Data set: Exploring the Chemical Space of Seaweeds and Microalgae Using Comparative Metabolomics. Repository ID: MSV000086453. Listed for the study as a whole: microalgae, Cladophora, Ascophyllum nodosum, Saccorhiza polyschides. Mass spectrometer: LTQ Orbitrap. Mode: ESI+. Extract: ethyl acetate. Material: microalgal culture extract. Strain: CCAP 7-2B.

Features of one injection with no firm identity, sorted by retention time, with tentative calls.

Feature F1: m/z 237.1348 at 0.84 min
strong (>30%): 237.1343 [C11H17N4O2+ precursor] 209.1395 [C10H17N4O+ loss of CO]
medium (5-30%): 204.7982 192.1130 [C10H14N3O+ loss of CH3NO] 124.0870 [C6H10N3+ loss of C5H7NO2] 122.0714 [C6H8N3+ loss of C5H9NO2]
weak (<5%): 174.1023 123.0791
-> Ion C11H17N4O2+, likely [M+H]+ of C11H16N4O2; structure open. (p = 0.83).
Candidates for C11H16N4O2 [M+H]+, with the chance of each: CC(=O)C(C)N(C=O)Cc1cnc(C)nc1N (in silico), p=0.16; CC(=CCO)N(C=O)Cc1cnc(C)nc1N (in silico), p=0.04; none of these, p=0.80

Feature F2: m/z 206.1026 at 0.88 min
strong (>30%): 146.0810 [C6H12NO3+ loss of C2H4O2]
medium (5-30%): 188.0914 [C8H14NO4+ loss of H2O] 132.0654 [C5H10NO3+ loss of C3H6O2]
weak (<5%): 206.1019 [C8H16NO5+ precursor] 198.9743 138.1321 128.1506 128.0704 70.0669 52.0557
-> Ion C8H16NO5+, likely [M+H]+ of C8H15NO5; structure open. Likely class: Carboxylic acids and derivatives. (p = 0.89).
Candidates for C8H15NO5 [M+H]+, with the chance of each: 3-[2-carboxyethyl(2-hydroxyethyl)amino]propanoic acid, O=C(O)CCN(CCO)CCC(=O)O, p=0.13; COC(=O)CN(CCO)CC(=O)OC, p=0.04; none of these, p=0.83

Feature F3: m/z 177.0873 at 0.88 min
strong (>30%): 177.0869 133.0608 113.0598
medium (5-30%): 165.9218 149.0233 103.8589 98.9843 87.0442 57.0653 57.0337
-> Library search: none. Tentative formulas, best first: C6H13N2O4+ (44% of fragment height). Fragments with one fitting formula: 113.0598 C6H9O2+, 87.0442 C4H7O2+, 57.0337 C3H5O+.

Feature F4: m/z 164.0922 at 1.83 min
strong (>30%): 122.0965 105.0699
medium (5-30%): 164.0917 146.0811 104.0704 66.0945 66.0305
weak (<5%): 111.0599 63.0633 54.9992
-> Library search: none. No confident formula. Losses from the precursor: H2O to 146.0811. Fragments with one fitting formula: 146.0811 C6H12NO3+, 104.0704 C4H10NO2+.

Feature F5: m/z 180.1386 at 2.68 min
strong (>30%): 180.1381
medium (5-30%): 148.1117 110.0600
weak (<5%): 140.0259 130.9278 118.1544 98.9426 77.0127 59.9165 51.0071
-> Tentative composition C11H18NO+.

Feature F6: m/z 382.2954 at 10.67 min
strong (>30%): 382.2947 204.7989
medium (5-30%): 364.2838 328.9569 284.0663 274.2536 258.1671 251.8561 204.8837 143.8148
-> Tentative composition C22H40NO4+.

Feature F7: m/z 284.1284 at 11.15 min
strong (>30%): 204.7977 162.0913 [C10H12NO+ loss of C7H6O2]
medium (5-30%): 284.1285 [C17H18NO3+ precursor] 258.2138 204.8838 195.0872 132.0808 [C9H10N+ loss of C8H8O3] 131.0858 [C10H11+ loss of C7H7NO3] 119.0856 [C9H11+ loss of C8H7NO3] 105.0336 [C7H5O+ loss of C10H13NO2]
-> Ion C17H18NO3+, likely [M+H]+ of C17H17NO3; structure open. A better scan would help confirm this. (p = 0.76)

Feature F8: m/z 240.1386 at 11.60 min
strong (>30%): 240.1380 [C16H18NO+ precursor] 91.0543 [C7H7+ loss of C9H11NO]
medium (5-30%): 222.1280 [C16H16N+ loss of H2O] 204.7914 134.0600 [C8H8NO+ loss of C8H10] 119.0855 [C9H11+ loss of C7H7NO] 118.1119 60.0346
weak (<5%): 214.1524 143.8131
-> Ion C16H18NO+, likely [M+H]+ of C16H17NO; structure open. A better scan would help confirm this. (p = 0.75)
